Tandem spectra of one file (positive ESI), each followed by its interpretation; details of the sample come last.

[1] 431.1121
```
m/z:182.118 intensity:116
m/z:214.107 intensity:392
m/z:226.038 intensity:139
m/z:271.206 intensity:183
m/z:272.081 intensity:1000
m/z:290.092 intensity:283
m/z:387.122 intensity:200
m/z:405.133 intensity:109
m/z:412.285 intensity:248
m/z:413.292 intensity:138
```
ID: Losses from the precursor: CO2 to 387.122. Ranked ion formulas (unconfirmed): C20H20ClN4O5+, score 0.14. Observed at 1.4 min.

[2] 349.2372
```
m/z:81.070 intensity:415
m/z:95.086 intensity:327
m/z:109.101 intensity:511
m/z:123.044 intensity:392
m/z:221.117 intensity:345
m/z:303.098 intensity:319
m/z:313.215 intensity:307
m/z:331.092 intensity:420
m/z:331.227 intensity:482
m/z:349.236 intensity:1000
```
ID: Likely formula C21H32O4 ([M+H]+, ion C21H33O4+). Observed at 1.7 min.
Peaks:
  m/z 81.070 C6H9+
  m/z 95.086 C7H11+
  m/z 109.101 C8H13+
  m/z 123.044 C7H7O2+
  m/z 221.117 C13H17O3+
  m/z 331.227 C21H31O3+ (loss of H2O)
  m/z 349.236 precursor

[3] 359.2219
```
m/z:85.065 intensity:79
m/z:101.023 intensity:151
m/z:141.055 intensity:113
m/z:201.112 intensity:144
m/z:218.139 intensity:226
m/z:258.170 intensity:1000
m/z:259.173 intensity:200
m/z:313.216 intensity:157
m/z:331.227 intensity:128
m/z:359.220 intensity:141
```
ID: Ion formula probably C22H31O4+. Observed at 3.7 min.

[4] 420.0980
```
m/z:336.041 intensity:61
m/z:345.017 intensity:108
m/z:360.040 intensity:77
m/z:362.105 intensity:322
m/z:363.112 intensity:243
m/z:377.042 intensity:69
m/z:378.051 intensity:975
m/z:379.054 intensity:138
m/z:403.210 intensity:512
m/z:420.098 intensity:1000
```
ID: Reads as iron adduct ion (FeC18H24N2O6+). Observed at 3.8 min.

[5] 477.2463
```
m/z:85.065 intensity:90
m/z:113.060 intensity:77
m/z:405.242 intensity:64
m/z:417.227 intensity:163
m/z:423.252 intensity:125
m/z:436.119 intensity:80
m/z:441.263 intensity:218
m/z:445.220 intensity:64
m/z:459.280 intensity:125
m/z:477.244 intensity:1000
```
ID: Ion formula probably C24H38NaO8+. Observed at 4.4 min.

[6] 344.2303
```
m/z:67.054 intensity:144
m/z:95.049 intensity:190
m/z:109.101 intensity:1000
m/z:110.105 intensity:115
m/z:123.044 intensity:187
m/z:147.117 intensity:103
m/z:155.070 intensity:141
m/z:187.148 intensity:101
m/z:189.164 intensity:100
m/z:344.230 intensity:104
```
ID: Ion formula C22H31O3+; adduct and structure open. The selected precursor is its M+1 isotope peak. Observed at 5.6 min.

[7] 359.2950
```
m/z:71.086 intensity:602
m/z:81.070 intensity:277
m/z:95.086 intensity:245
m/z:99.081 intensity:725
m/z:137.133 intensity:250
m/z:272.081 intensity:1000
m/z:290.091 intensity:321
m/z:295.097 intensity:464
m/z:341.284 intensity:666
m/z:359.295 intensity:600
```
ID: Ion formula probably C24H39O2+. Observed at 7.2 min.
Peaks:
  m/z 71.086 C5H11+
  m/z 81.070 C6H9+
  m/z 95.086 C7H11+
  m/z 99.081 C6H11O+
  m/z 137.133 C10H17+
  m/z 341.284 C24H37O+ (loss of H2O)
  m/z 359.295 precursor

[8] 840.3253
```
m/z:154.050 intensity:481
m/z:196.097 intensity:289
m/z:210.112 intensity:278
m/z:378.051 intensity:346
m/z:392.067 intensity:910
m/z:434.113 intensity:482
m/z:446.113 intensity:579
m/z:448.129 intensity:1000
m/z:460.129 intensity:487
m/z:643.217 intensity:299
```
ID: Small ions: 154.050 C7H8NO3+. Observed at 7.4 min.

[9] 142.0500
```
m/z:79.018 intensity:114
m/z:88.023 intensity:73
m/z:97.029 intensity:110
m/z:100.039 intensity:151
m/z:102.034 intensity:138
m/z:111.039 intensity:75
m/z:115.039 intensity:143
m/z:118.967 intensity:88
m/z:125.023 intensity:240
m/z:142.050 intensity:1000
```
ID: Ion formula probably C6H8NO3+. Observed at 7.6 min.
Peaks:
  m/z 79.018 C5H3O+ (loss of CH5NO2)
  m/z 97.029 C5H5O2+ (loss of CH3NO)
  m/z 100.039 C4H6NO2+ (loss of C2H2O)
  m/z 115.039 C5H7O3+ (loss of HCN)
  m/z 125.023 C6H5O3+ (loss of NH3)
  m/z 142.050 precursor

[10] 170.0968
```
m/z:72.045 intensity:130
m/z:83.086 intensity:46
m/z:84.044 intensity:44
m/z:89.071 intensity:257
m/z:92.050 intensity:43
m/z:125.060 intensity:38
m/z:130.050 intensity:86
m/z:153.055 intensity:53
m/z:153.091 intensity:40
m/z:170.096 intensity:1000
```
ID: Losses from the precursor: C6H6 to 92.050. Small ions: 92.050 C6H6N+. Observed at 7.7 min.

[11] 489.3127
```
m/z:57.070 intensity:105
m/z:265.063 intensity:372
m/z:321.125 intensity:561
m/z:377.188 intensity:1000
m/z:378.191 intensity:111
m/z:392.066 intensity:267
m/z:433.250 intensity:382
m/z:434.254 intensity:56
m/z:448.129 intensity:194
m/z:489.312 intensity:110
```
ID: Ion formula probably C29H46O4P+. This ion alone may not settle the call. Observed at 9.4 min.
Peaks:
  m/z 57.070 C4H9+
  m/z 265.063 C13H14O4P+
  m/z 321.125 C17H22O4P+
  m/z 377.188 C21H30O4P+
  m/z 433.250 C25H38O4P+ (loss of C4H8)
  m/z 489.312 precursor

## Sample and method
Species: Alternaria
MS platform: Q Exactive
Study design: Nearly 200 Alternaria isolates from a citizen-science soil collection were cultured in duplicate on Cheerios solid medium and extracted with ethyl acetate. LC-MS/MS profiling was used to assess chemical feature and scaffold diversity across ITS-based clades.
Material: fungal culture extract
Extract: ethyl acetate
Method: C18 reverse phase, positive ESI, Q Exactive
Time: 3 weeks
Project: Chemical and Genetic Fungal Diversity
